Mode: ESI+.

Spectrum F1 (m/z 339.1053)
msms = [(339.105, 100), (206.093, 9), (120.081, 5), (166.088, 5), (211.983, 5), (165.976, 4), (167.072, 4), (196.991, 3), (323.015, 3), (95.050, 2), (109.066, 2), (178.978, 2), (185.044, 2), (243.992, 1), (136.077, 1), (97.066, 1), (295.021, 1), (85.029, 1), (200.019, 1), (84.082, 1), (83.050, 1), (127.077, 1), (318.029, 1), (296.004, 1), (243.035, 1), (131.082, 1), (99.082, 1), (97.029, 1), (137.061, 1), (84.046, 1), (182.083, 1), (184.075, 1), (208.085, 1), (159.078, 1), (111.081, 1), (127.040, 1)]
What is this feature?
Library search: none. Formula: undetermined. By mass alone: 137.061 C8H9O2+, 136.077 C8H10NO+, 120.081 C8H10N+, 111.081 C7H11O+, 97.029 C5H5O2+, 95.050 C6H7O+, 83.050 C5H7O+. Often a marker: 136.077 (tyrosine immonium), 120.081 (phenylalanine immonium); isomers are possible. RT = 0.6 min

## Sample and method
Listed for the study as a whole: Homo sapiens, environmental samples
MS platform: Orbitrap (Q-Exactive)
Study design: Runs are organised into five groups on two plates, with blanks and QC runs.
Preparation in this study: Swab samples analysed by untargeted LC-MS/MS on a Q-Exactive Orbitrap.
This injection: material: swab
Accession: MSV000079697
